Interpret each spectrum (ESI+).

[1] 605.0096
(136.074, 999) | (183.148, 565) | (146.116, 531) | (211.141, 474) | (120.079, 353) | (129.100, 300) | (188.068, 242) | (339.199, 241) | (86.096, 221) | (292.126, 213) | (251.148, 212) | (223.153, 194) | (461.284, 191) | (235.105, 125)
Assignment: Low-mass fragments fit 86.096 C5H12N+. No formula scored well. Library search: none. RT 4.3 min.

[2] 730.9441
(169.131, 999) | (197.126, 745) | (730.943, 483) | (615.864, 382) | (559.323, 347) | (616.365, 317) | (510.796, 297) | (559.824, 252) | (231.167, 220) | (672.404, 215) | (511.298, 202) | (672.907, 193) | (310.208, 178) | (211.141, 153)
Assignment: No formula scored well. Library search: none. RT 4.3 min.

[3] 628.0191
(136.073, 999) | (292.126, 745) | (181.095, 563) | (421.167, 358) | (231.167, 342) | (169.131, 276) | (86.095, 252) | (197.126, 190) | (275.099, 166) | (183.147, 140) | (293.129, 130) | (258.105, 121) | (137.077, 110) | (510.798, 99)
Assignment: Low-mass fragments fit 86.095 C5H12N+. No formula scored well. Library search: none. RT 4.3 min.

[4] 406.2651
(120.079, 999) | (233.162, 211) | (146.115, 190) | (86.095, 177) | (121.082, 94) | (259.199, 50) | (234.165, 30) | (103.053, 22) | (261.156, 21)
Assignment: Likely formula C22H35N3O4 ([M+H]+, ion C22H36N3O4+). A better scan would help confirm this. Confidence 0.90. RT 4.4 min.

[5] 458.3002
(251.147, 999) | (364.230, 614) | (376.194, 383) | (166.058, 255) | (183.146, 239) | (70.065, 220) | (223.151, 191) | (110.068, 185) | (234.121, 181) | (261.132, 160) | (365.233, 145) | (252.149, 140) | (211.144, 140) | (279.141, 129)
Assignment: Low-mass fragments fit 70.065 C4H8N+. No formula scored well. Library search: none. RT 4.4 min.

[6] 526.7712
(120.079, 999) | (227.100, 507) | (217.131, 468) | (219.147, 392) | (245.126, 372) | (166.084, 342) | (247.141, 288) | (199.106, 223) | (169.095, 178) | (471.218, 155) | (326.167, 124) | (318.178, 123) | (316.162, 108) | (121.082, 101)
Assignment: No formula scored well. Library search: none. RT 4.4 min.

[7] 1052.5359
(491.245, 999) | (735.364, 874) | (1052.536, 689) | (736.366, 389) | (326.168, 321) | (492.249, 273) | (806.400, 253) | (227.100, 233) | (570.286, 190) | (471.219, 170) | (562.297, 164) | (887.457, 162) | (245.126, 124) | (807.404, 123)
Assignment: [M+H]+ of C55H73N9O12; a weak lead is CC(NC(=O)C(NC(=O)C(N)Cc1ccccc1)C(C)C)C(=O)N1CCCC1C(=O)NC(Cc1ccccc1)C(=O)N1CCCC1C(=O)NC(CCC(=O)O)C(=O)NC(C(=O)NC(Cc1ccccc1)C(=O)O)C(C)C or something close to it. Likely class: Carboxylic acids and derivatives. Confidence 0.67. RT 4.4 min.
Ranked candidates for C55H73N9O12 [M+H]+: CC(NC(=O)C(NC(=O)C(N)Cc1ccccc1)C(C)C)C(=O)N1CCCC1C(=O)NC(Cc1ccccc1)C(=O)N1CCCC1C(=O)NC(CCC(=O)O)C(=O)NC(C(=O)NC(Cc1ccccc1)C(=O)O)C(C)C (0.67); something else (0.33)

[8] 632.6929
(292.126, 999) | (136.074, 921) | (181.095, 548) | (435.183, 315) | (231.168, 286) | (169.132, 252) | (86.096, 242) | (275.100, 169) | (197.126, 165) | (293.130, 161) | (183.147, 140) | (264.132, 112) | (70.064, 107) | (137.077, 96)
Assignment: Low-mass fragments fit 86.096 C5H12N+, 70.064 C4H8N+. No formula scored well. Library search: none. RT 4.5 min.

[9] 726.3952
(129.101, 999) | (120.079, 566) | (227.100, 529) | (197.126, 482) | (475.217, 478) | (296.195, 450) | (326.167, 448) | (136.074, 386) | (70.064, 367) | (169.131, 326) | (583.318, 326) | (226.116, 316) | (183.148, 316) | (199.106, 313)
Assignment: Low-mass fragments fit 70.064 C4H8N+. No formula scored well. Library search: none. RT 4.5 min.

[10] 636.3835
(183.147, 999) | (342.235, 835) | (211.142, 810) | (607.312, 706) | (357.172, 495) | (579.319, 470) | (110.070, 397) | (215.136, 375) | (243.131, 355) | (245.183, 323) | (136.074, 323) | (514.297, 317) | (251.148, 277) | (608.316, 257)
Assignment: No formula scored well. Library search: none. RT 4.5 min.

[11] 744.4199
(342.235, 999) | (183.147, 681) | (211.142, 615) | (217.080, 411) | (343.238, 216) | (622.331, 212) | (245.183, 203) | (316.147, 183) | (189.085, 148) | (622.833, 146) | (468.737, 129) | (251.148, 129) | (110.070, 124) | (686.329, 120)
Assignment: No formula scored well. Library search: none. RT 4.6 min.

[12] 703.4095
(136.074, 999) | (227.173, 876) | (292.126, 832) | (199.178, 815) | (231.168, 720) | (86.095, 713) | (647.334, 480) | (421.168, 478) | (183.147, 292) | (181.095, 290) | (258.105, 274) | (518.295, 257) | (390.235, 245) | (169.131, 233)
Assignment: Low-mass fragments fit 86.095 C5H12N+. No formula scored well. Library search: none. RT 4.6 min.

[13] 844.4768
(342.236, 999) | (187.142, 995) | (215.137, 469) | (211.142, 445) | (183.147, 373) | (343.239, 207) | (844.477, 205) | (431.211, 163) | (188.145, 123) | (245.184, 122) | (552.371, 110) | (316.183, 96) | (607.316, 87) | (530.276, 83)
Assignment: No formula scored well. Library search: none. RT 4.6 min.

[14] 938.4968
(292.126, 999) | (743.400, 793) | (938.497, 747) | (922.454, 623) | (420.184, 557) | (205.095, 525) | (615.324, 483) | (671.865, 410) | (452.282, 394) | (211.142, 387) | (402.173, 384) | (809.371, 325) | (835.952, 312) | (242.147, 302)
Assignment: No formula scored well. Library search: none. RT 4.6 min.

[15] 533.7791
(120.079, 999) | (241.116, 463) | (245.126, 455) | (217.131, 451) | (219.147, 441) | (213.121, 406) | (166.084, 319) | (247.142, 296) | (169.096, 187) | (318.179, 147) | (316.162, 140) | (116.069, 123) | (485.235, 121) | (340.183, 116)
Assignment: Low-mass fragments fit 116.069 C5H10NO2+. No formula scored well. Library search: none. RT 4.6 min.

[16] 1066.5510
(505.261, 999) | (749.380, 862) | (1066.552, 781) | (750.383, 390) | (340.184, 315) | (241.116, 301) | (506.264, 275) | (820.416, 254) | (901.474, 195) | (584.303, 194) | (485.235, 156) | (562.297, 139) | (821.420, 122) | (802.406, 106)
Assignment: Ion formula probably C56H76N9O12+. Likely class: Carboxylic acids and derivatives. A better scan would help confirm this. Confidence 0.70. RT 4.6 min.

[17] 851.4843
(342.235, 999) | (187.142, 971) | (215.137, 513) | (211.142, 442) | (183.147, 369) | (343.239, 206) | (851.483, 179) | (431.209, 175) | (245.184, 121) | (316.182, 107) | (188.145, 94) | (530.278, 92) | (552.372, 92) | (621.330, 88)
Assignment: No formula scored well. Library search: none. RT 4.7 min.

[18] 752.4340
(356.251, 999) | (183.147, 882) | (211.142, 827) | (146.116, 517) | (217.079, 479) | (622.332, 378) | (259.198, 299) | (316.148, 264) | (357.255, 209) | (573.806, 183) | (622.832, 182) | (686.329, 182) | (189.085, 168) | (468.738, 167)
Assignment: No formula scored well. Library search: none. RT 4.8 min.

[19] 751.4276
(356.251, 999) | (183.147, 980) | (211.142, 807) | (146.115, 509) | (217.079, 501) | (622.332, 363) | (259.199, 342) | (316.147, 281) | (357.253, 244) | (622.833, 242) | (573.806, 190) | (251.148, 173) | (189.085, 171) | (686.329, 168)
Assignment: No formula scored well. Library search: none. RT 4.8 min.

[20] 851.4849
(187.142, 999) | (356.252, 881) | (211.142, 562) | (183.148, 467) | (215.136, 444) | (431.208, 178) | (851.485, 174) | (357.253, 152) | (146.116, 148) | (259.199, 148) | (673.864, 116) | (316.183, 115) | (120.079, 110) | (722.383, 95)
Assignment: No formula scored well. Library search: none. RT 4.9 min.

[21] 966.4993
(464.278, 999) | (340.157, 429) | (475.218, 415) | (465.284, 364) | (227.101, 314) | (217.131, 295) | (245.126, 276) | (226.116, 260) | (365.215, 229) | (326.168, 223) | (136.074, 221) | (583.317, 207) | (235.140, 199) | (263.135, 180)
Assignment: No formula scored well. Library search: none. RT 4.9 min.

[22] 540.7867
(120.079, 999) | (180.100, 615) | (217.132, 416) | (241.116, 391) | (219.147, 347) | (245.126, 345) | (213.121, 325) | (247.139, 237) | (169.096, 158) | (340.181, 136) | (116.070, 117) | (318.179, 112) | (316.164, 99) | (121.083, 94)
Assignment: Low-mass fragments fit 116.070 C5H10NO2+. No formula scored well. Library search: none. RT 5.0 min.

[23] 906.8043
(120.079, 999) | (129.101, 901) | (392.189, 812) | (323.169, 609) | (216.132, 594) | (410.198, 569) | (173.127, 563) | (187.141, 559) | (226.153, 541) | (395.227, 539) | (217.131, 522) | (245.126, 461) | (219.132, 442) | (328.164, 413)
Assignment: No formula scored well. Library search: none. RT 5.1 min.

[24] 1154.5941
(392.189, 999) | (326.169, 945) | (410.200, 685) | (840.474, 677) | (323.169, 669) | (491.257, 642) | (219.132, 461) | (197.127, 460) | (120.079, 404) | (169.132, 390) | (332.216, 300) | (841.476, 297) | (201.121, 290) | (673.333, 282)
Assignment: No formula scored well. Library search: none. RT 5.1 min.

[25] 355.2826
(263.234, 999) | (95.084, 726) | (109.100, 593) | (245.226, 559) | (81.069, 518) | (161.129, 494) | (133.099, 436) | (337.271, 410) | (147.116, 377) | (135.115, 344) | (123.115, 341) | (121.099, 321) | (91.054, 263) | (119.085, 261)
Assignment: Neutral losses: H2O to 337.271. Likely formula C21H38O4 ([M+H]+, ion C21H39O4+). Confidence 0.94. RT 7.5 min.

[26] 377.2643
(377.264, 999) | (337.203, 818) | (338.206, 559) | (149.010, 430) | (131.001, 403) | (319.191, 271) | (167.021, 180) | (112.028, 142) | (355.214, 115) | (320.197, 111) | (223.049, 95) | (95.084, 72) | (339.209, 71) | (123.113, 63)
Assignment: Ion formula C21H38NaO4+; adduct and structure open. This ion alone may not settle the call. Much of the strong signal is not assigned to this ion. RT 7.5 min.

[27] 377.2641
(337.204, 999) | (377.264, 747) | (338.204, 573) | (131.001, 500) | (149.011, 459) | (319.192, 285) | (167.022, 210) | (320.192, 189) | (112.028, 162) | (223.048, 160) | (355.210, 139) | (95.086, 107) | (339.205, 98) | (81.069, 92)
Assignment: Ion formula C21H38NaO4+; adduct and structure open. This ion alone may not settle the call. Much of the strong signal is not assigned to this ion. RT 7.6 min.

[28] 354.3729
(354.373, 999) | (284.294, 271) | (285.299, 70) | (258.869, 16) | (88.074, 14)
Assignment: Likely formula C23H47NO ([M+H]+, ion C23H48NO+). Confidence 0.99. RT 9.6 min.
Ranked candidates for C23H47NO [M+H]+: amylamine-C18:0, CCCCCCCCCCCCCCCCCC(=O)NCCCCC (0.30); N-(3-methylbutyl)octadecanamide, CCCCCCCCCCCCCCCCCC(=O)NCCC(C)C (0.14); CCCCCNC(=O)CCCCCCCCCCCCCCC(C)C (in silico) (0.05); CCCCCCCCCCCCCCCCCC(=O)NCC(C)CC (in silico) (0.04); something else (0.47)

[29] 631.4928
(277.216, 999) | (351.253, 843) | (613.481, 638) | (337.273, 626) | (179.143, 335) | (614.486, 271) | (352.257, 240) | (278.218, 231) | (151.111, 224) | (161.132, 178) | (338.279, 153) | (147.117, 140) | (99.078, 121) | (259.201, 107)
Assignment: Neutral losses: H2O to 613.481. Main product ions: 613.481 C39H65O5+, 351.253 C21H35O4+, 337.273 C21H37O3+. Ion formula C39H67O6+; adduct and structure open. Confidence 0.96. RT 10.0 min.

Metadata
Species: Mus musculus
Mass spectrometer: impact
This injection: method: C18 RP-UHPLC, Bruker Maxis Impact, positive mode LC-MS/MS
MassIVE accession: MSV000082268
